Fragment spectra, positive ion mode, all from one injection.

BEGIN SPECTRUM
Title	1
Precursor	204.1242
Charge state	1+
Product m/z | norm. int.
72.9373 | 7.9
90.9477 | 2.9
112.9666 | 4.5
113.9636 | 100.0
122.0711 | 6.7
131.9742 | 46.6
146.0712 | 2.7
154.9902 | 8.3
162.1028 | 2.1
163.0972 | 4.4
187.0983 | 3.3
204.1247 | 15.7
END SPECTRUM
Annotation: Best ion formula, uncertain: C10H14N5+. Another ion of the same compound would help confirm this. Much of the strong signal is not assigned to this ion. Retention 13.9 min.

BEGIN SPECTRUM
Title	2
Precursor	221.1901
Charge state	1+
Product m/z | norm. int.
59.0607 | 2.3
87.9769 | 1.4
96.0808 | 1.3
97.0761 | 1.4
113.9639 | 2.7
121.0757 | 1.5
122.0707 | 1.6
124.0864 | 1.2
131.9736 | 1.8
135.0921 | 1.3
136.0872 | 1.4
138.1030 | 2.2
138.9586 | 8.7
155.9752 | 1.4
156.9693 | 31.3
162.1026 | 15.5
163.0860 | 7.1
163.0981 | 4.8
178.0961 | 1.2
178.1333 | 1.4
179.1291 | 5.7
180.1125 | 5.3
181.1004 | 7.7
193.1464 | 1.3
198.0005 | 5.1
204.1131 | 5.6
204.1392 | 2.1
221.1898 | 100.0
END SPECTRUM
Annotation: No confident match or formula. Retention 13.8 min.

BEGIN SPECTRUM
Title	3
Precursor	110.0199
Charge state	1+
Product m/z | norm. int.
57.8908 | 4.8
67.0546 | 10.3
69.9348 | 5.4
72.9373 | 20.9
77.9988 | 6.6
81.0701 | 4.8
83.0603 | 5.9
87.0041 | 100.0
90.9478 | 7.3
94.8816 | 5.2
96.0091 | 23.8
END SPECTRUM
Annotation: Not annotated. Retention 14.9 min.

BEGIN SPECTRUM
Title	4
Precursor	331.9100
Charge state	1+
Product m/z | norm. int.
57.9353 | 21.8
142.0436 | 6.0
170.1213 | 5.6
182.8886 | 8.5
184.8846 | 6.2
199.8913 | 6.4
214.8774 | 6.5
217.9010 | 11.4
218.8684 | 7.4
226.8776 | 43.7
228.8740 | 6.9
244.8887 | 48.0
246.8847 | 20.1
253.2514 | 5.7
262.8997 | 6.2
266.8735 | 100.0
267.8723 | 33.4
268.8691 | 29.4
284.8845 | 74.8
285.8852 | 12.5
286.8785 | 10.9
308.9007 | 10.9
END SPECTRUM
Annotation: Reads as inorganic or metal-containing ion. Retention 6.2 min.

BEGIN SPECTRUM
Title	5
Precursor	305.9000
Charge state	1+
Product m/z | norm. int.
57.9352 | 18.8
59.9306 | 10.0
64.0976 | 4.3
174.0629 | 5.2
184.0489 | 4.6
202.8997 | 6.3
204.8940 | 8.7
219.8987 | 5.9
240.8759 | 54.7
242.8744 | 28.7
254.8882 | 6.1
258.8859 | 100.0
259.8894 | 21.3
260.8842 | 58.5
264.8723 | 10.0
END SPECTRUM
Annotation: Reads as inorganic or metal-containing ion. Retention 14.2 min.

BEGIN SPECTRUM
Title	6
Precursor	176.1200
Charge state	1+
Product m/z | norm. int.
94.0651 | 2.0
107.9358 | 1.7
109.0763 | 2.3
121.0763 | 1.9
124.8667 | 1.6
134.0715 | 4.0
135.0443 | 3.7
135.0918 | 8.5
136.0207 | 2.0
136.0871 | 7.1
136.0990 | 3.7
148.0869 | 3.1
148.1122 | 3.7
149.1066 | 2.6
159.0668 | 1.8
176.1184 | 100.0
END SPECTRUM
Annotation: Not annotated. Retention 13.8 min.

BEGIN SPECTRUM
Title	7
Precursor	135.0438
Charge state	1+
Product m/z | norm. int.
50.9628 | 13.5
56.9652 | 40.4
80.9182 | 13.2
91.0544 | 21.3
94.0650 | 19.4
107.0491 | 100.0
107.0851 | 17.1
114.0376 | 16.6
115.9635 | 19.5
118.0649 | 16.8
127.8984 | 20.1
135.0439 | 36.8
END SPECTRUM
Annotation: Ion C8H7O2+, likely [M+H]+ of C8H6O2; structure open. Retention 9.8 min.

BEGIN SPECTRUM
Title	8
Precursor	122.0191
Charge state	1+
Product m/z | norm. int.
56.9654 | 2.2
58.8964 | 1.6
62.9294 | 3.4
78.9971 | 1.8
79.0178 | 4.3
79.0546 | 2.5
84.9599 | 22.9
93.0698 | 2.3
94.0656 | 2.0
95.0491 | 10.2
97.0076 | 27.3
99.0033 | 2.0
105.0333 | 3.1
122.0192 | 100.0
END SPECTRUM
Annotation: Unassigned. Retention 15.9 min.

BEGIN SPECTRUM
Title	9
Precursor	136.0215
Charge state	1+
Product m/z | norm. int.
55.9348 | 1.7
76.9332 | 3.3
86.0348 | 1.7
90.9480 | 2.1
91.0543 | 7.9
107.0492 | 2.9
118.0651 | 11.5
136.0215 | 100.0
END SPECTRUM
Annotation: No annotation. Retention 16.0 min.

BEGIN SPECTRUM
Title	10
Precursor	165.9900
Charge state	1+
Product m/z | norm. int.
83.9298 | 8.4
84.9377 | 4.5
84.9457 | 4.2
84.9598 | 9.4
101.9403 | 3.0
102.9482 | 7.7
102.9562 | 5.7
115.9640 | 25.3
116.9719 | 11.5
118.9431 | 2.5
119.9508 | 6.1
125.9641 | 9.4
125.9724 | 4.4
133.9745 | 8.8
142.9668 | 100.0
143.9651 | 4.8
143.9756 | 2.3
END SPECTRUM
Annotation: Reads as inorganic or metal-containing ion. Retention 14.2 min.

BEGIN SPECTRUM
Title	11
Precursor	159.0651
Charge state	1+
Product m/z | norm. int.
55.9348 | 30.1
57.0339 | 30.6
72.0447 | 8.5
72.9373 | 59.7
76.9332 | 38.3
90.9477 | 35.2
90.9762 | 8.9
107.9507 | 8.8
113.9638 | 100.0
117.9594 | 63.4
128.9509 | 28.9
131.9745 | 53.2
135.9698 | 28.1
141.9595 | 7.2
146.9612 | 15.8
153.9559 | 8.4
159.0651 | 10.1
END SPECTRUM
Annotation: Best ion formula, uncertain: C7H11O4+. The call may need more than this one scan. Much of the strong signal is not assigned to this ion. Retention 15.8 min.

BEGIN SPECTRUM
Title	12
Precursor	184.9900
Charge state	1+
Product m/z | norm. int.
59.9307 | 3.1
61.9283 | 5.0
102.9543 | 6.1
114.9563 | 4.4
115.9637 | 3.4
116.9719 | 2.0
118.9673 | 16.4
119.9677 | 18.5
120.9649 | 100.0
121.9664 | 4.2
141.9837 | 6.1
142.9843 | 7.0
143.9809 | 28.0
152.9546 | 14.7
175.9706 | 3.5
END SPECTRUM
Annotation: Reads as inorganic or metal-containing ion. Retention 6.0 min.

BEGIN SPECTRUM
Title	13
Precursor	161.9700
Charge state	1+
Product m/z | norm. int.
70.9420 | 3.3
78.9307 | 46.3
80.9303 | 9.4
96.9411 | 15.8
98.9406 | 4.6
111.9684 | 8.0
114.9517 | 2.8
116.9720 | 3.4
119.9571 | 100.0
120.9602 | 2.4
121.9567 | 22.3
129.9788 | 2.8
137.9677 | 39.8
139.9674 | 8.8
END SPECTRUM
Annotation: Reads as inorganic or metal-containing ion. Retention 6.1 min.

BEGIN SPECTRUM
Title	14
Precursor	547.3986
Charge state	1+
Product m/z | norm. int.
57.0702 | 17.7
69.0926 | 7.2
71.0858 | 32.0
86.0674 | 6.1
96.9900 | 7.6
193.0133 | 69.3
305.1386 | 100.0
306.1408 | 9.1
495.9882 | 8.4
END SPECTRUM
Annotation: Ion C33H55O6+, likely [M+H]+ of C33H54O6; structure open. Class: Benzene and substituted derivatives. Retention 11.7 min.
Annotated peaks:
57.0702 C4H9+
71.0858 C5H11+
193.0133 C9H5O5+
305.1386 C17H21O5+
Ranked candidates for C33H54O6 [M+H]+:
Tris(2-ethylhexyl)trimellitate, CCCCC(CC)COC(=O)c1ccc(C(=O)OCC(CC)CCCC)c(C(=O)OCC(CC)CCCC)c1: 0.30
tris(6-methylheptyl) benzene-1,2,4-tricarboxylate, CC(C)CCCCCOC(=O)c1ccc(C(=O)OCCCCCC(C)C)c(C(=O)OCCCCCC(C)C)c1: 0.12
trioctyl benzene-1,2,4-tricarboxylate, CCCCCCCCOC(=O)c1ccc(C(=O)OCCCCCCCC)c(C(=O)OCCCCCCCC)c1: 0.11
tris(2-ethylhexyl) benzene-1,2,3-tricarboxylate, CCCCC(CC)COC(=O)c1cccc(C(=O)OCC(CC)CCCC)c1C(=O)OCC(CC)CCCC: 0.04
tris(6-methylheptyl) benzene-1,2,3-tricarboxylate, CC(C)CCCCCOC(=O)c1cccc(C(=O)OCCCCCC(C)C)c1C(=O)OCCCCCC(C)C: 0.04
none of these: 0.39

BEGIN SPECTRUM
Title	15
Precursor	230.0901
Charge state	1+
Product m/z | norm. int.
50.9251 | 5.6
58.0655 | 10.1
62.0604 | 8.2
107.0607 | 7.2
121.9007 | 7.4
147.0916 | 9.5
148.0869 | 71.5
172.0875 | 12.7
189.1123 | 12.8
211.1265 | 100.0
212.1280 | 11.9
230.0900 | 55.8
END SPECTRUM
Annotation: No confident match or formula. Retention 13.8 min.

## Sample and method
MS platform: Q Exactive
Sample: run type: blank
Title: Fecal characterization test dataset
Tags: feces
